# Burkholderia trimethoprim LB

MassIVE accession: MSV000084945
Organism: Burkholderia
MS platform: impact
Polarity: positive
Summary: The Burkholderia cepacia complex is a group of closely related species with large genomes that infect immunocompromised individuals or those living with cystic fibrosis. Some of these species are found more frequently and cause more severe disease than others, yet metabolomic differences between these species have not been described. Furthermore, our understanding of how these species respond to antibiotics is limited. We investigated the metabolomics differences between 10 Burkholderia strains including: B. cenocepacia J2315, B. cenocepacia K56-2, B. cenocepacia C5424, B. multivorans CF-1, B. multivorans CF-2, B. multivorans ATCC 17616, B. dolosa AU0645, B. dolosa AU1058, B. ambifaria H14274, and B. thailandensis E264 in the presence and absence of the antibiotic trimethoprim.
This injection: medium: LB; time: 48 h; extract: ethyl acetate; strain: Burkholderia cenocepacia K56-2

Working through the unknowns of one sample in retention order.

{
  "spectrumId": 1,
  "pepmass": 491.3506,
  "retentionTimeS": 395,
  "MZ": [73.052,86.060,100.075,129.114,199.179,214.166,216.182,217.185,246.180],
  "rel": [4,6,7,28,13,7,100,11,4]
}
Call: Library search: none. Tentative formulas, best first: C25H51N2O5S+ (91% of fragment height). Low-mass fragments fit 86.060 C4H8NO+.

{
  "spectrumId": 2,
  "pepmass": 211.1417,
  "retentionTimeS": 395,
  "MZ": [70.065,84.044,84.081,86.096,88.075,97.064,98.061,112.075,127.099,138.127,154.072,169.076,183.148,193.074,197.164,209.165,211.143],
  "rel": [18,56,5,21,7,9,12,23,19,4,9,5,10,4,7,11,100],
  "ion": ["C4H8N+","C4H6NO+","C5H10N+","C5H12N+","C4H10NO+","C6H9O+","C5H8NO+","C6H10NO+ (C5H9NO lost)","","C9H16N+ (C2H3NO2 lost)","","","C10H19N2O+ (CO lost)","","","","C11H19N2O2+ (precursor)"]
}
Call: [M+H]+ of C11H18N2O2; a weak lead is Cyclo(proline-leucine), CC(C)CC1NC(=O)C2CCCN2C1=O or something close to it. Estimated probability 0.52.
Chance of each structure for C11H18N2O2 [M+H]+: Cyclo(proline-leucine), CC(C)CC1NC(=O)C2CCCN2C1=O (0.21); none of these (0.79)

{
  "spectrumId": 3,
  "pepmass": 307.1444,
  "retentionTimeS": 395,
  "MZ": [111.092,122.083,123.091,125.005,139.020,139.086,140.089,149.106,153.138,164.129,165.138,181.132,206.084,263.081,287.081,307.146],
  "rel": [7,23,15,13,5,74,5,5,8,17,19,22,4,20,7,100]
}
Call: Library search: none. Tentative formulas, best first: C19H19N2O2+ (80% of fragment height). The first would be C19H18N2O2 as [M+H]+. Assuming C19H19N2O2+: fragments: 263.081 C16H11N2O2+, 149.106 C9H13N2+, 139.086 C7H11N2O+, 123.091 C7H11N2+, 111.092 C6H11N2+.

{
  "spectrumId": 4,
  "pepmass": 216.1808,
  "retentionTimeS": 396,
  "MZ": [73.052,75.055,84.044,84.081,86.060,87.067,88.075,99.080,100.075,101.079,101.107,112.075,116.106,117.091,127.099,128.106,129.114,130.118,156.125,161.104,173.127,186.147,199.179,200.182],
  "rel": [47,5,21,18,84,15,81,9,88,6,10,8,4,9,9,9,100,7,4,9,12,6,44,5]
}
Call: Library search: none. Tentative formulas, best first: C9H22N5O+ (91% of fragment height). Low-mass fragments fit 101.107 C5H13N2+.

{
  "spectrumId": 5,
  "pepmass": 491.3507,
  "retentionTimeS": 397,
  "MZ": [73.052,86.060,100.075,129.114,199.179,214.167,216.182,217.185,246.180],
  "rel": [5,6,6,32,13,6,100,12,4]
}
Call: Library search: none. Tentative formulas, best first: C25H51N2O5S+ (90% of fragment height). Low-mass fragments fit 86.060 C4H8NO+.

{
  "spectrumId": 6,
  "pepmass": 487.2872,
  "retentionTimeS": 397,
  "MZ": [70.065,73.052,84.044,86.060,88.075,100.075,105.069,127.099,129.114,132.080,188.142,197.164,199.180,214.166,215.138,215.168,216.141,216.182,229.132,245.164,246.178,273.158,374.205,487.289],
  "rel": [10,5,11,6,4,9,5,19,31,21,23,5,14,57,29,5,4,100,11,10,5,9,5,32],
  "ion": ["C4H8N+","","C4H6NO+","C4H8NO+","C4H10NO+","C5H10NO+","C8H9+","C5H11N4+","C5H13N4+","C9H10N+","C13H18N+","C11H21N2O+","C11H23N2O+","","C10H19N2O3+","","","","C14H17N2O+","C15H21N2O+","","C16H21N2O2+","C20H28N3O4+","C26H39N4O5+ (precursor)"]
}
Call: Likely formula C26H38N4O5 ([M+H]+, ion C26H39N4O5+). A better scan would help confirm this. Estimated probability 0.72.

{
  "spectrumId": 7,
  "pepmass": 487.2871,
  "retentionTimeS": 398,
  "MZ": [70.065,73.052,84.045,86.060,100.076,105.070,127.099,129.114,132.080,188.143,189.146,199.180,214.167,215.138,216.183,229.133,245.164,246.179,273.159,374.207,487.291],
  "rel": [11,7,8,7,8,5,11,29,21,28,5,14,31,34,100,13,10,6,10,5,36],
  "ion": ["C4H8N+","","C4H6NO+","C4H8NO+","C5H10NO+","C8H9+","","C5H13N4+","C9H10N+","C13H18N+","","C11H23N2O+","","C10H19N2O3+","","C14H17N2O+","C15H21N2O+","C11H24N3O3+","C16H21N2O2+","C20H28N3O4+","C26H39N4O5+ (precursor)"]
}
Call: Ion formula probably C26H39N4O5+. A better scan would help confirm this. Estimated probability 0.72.

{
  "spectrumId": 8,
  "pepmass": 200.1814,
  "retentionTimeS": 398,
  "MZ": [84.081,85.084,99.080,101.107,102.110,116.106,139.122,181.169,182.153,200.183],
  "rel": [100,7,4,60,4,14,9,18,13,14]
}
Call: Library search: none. No confident formula.
